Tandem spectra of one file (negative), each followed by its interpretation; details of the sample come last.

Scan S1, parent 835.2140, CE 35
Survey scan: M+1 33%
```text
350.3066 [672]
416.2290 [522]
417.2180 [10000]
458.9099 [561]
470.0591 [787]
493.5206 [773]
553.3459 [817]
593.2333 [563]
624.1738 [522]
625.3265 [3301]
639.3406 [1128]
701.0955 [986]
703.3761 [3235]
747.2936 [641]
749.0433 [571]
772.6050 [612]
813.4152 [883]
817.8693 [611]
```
Best ion formula, uncertain: C34H43O24-. A better scan would help confirm this. Much of the strong signal is not assigned to this ion. Retention 36.2 min.

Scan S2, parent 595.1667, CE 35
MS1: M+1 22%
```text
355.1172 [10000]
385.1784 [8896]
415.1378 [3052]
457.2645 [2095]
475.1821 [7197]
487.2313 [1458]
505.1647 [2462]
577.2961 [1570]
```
Best ion formula, uncertain: C27H31O15-. Retention 36.2 min.

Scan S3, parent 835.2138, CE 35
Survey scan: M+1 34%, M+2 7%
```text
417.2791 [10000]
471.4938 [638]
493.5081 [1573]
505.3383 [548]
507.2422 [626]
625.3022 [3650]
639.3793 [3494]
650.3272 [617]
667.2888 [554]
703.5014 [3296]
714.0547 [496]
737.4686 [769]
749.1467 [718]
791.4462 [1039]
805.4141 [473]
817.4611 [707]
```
Best ion formula, uncertain: C34H43O24-. A better scan would help confirm this. Much of the strong signal is not assigned to this ion. Retention 36.2 min.

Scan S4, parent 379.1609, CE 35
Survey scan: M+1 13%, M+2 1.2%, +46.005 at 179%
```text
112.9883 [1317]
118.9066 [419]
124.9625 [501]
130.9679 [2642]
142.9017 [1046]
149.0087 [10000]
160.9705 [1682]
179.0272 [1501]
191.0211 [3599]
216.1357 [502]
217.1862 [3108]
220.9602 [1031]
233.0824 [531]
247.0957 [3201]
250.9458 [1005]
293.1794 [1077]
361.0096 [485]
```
Best ion formula, uncertain: C16H27O10-. Another ion of the same compound would help confirm this. Retention 36.4 min.

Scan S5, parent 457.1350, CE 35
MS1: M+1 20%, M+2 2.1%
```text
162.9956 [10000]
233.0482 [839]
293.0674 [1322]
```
The ion is C20H25O12-. A better scan would help confirm this. Much of the strong signal is not assigned to this ion. Retention 36.3 min.

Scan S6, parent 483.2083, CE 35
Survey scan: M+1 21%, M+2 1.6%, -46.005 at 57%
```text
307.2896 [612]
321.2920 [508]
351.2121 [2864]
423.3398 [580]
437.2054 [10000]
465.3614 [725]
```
Best ion formula, uncertain: C20H35O13-. A better scan would help confirm this. Retention 36.4 min.

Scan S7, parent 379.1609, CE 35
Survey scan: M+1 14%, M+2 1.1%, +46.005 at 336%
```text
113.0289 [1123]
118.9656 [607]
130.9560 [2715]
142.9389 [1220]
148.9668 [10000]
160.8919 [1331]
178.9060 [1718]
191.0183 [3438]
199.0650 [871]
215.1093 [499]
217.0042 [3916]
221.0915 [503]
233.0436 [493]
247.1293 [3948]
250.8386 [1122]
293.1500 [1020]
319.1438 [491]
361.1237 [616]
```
The ion is C16H27O10-. Another ion of the same compound would help confirm this. Much of the strong signal is not assigned to this ion. Retention 36.4 min.

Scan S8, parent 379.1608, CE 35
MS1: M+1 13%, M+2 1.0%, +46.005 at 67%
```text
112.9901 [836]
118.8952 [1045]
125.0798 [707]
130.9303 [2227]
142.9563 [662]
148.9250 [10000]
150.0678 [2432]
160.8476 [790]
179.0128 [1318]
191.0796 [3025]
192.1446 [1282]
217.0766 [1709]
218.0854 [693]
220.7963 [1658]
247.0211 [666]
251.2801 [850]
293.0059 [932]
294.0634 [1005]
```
The ion is C16H27O10-. A better scan would help confirm this. Much of the strong signal is not assigned to this ion. Retention 36.6 min.

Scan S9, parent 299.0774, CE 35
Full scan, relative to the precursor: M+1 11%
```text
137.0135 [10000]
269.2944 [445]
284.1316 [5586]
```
Best ion formula, uncertain: C13H15O8-. A better scan would help confirm this. Much of the strong signal is not assigned to this ion. Retention 36.2 min.

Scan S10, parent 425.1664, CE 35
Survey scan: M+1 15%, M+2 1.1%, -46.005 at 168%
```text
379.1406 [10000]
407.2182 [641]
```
The ion is C17H29O12-. Another ion of the same compound would help confirm this. Much of the strong signal is not assigned to this ion. Retention 36.6 min.

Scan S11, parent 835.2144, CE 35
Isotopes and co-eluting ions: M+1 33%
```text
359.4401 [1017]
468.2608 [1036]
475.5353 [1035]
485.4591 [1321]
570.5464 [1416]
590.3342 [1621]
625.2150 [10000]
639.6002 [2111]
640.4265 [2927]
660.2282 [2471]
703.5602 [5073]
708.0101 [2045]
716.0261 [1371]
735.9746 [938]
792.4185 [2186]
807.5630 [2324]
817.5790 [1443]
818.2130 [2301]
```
Best ion formula, uncertain: C34H43O24-. Much of the strong signal is not assigned to this ion. Retention 36.3 min.

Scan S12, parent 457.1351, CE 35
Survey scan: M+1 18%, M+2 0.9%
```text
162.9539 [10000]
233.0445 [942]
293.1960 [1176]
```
The ion is C20H25O12-. A better scan would help confirm this. Much of the strong signal is not assigned to this ion. Retention 36.3 min.

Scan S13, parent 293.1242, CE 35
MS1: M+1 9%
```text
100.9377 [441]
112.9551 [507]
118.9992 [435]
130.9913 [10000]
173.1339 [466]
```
The ion is C12H21O8-. A better scan would help confirm this. Much of the strong signal is not assigned to this ion. Retention 36.5 min.

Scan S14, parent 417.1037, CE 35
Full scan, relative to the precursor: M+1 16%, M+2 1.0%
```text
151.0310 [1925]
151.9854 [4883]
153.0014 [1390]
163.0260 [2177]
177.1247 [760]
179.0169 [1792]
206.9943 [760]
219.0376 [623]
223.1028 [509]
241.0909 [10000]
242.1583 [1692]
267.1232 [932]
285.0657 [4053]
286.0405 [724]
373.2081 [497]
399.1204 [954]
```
Best ion formula, uncertain: C17H21O12-. A better scan would help confirm this. Much of the strong signal is not assigned to this ion. Retention 36.2 min.

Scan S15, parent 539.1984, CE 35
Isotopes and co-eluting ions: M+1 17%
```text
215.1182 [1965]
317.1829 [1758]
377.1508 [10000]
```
Ranked ion formulas (unconfirmed): C30H30F3N2O2S- (score 0.45, explains 84%). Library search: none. Retention 36.3 min.

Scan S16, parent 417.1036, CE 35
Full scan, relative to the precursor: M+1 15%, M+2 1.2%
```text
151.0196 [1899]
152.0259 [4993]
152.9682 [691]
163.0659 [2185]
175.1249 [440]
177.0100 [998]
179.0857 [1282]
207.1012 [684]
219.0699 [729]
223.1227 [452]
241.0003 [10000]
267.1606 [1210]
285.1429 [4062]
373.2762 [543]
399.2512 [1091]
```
Best ion formula, uncertain: C17H21O12-. A better scan would help confirm this. Retention 36.2 min.

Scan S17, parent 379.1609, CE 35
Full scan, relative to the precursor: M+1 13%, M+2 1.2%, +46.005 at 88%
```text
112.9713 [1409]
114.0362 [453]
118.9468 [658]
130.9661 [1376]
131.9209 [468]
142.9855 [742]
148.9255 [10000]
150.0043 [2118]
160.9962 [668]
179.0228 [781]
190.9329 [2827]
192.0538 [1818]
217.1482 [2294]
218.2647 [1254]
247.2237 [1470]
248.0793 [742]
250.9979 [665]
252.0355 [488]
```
Best ion formula, uncertain: C16H27O10-. Another ion of the same compound would help confirm this. Much of the strong signal is not assigned to this ion. Retention 36.5 min.

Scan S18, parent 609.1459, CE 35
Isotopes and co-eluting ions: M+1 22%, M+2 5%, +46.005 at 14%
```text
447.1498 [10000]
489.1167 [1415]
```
Best ion formula, uncertain: C27H29O16-. Retention 36.2 min.

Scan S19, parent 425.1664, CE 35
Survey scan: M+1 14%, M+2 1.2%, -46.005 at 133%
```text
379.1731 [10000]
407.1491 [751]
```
The ion is C17H29O12-. Another ion of the same compound would help confirm this. Much of the strong signal is not assigned to this ion. Retention 36.5 min.

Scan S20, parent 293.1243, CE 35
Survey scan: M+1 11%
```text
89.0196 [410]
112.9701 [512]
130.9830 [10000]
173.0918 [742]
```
The ion is C12H21O8-. A better scan would help confirm this. Much of the strong signal is not assigned to this ion. Retention 36.4 min.

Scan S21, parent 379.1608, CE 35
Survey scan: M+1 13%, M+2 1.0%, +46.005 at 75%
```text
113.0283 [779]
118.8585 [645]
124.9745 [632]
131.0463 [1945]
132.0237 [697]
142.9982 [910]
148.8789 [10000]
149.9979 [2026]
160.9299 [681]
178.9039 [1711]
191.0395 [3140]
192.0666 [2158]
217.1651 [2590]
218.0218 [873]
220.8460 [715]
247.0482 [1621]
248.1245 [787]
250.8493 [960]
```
Best ion formula, uncertain: C16H27O10-. Another ion of the same compound would help confirm this. Much of the strong signal is not assigned to this ion. Retention 36.5 min.

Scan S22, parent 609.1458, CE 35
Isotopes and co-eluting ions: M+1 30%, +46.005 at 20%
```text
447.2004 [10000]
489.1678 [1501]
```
Best ion formula, uncertain: C27H29O16-. A better scan would help confirm this. Much of the strong signal is not assigned to this ion. Retention 36.2 min.

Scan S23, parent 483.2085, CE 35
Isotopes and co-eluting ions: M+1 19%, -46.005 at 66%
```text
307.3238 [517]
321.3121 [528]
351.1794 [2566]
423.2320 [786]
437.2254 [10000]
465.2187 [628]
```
Best ion formula, uncertain: C20H35O13-. A better scan would help confirm this. Much of the strong signal is not assigned to this ion. Retention 36.4 min.

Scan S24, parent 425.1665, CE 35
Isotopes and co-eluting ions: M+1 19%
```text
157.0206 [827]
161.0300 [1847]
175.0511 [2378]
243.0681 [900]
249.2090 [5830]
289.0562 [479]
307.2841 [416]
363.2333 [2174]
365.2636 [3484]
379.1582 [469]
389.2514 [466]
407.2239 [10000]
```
The ion is C17H29O12-. A better scan would help confirm this. Much of the strong signal is not assigned to this ion. Retention 36.2 min.

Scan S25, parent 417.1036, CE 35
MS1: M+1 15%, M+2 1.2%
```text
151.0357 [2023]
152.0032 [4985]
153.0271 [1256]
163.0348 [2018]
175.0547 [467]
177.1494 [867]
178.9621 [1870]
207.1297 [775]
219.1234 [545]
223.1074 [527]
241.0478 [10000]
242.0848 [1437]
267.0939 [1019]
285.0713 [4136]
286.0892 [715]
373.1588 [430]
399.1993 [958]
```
Best ion formula, uncertain: C17H21O12-. A better scan would help confirm this. Much of the strong signal is not assigned to this ion. Retention 36.2 min.

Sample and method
Listed for the study as a whole: Petroselinum crispum, blank sample
Mass spectrometer: LTQ-FT (Thermo Fisher Scientific)
Sample metadata: cultivar: Paramount; treatment: greenhouse grown, 34S labeled; tissue: shoot; organism: Petroselinum crispum
Data set: LC-MS analysis of parsley
